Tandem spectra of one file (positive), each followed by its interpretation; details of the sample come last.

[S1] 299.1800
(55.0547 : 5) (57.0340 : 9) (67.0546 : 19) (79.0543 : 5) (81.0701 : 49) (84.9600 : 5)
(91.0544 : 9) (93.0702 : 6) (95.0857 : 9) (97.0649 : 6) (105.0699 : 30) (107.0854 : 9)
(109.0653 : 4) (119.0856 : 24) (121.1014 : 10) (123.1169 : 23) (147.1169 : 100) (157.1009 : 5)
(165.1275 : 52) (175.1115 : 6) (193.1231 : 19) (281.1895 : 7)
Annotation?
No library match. No formula scored well. Low-mass fragments fit 165.1275 C11H17O+, 147.1169 C11H15+, 123.1169 C9H15+, 121.1014 C9H13+, 119.0856 C9H11+, 107.0854 C8H11+, 105.0699 C8H9+, 97.0649 C6H9O+, 95.0857 C7H11+, 93.0702 C7H9+, 91.0544 C7H7+, 81.0701 C6H9+, 79.0543 C6H7+, 67.0546 C5H7+, 57.0340 C3H5O+, 55.0547 C4H7+. tR 4.6 min.

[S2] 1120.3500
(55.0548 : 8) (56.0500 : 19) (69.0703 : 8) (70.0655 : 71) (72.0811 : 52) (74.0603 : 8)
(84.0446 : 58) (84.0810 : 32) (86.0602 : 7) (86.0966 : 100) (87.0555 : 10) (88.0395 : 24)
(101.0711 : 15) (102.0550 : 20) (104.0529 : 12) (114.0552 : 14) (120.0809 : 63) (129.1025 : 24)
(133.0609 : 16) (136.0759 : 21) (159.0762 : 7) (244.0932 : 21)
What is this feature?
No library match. No formula scored well. Low-mass fragments fit 159.0762 C6H11N2O3+, 136.0759 C8H10NO+, 129.1025 C6H13N2O+, 120.0809 C8H10N+, 114.0552 C5H8NO2+, 102.0550 C4H8NO2+, 101.0711 C4H9N2O+, 88.0395 C3H6NO2+, 87.0555 C3H7N2O+, 86.0966 C5H12N+, 86.0602 C4H8NO+, 84.0810 C5H10N+, 84.0446 C4H6NO+, 74.0603 C3H8NO+, 72.0811 C4H10N+, 70.0655 C4H8N+, 69.0703 C5H9+, 56.0500 C3H6N+, 55.0548 C4H7+. tR 4.8 min.

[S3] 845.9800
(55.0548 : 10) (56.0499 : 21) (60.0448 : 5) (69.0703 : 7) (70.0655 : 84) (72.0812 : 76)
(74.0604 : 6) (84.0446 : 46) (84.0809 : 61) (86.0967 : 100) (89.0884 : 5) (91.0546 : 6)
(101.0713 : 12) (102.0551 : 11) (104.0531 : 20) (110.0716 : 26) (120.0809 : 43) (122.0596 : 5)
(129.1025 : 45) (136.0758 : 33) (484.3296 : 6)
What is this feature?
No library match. No formula scored well. Low-mass fragments fit 136.0758 C8H10NO+, 129.1025 C6H13N2O+, 120.0809 C8H10N+, 110.0716 C5H8N3+, 102.0551 C4H8NO2+, 101.0713 C4H9N2O+, 91.0546 C7H7+, 86.0967 C5H12N+, 84.0809 C5H10N+, 84.0446 C4H6NO+, 74.0604 C3H8NO+, 72.0812 C4H10N+, 70.0655 C4H8N+, 69.0703 C5H9+, 56.0499 C3H6N+, 55.0548 C4H7+. tR 5.0 min.

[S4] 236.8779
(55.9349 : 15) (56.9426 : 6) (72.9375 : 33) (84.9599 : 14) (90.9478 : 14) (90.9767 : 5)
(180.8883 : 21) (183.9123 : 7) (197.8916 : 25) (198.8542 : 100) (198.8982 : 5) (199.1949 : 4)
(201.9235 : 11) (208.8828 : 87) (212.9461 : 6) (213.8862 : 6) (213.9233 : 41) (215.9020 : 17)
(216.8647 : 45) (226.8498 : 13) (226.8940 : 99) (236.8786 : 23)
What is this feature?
Reads as inorganic or metal-containing ion. tR 12.0 min.

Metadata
Species: Mus musculus
Acquired on: Q Exactive
Study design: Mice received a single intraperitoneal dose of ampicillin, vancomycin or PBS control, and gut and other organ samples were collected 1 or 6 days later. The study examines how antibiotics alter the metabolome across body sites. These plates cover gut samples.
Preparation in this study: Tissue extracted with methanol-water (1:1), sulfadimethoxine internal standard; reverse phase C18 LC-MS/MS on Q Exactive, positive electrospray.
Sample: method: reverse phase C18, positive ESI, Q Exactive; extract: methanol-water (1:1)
Dataset: ABX 3D Mouse Plates 1-16
MassIVE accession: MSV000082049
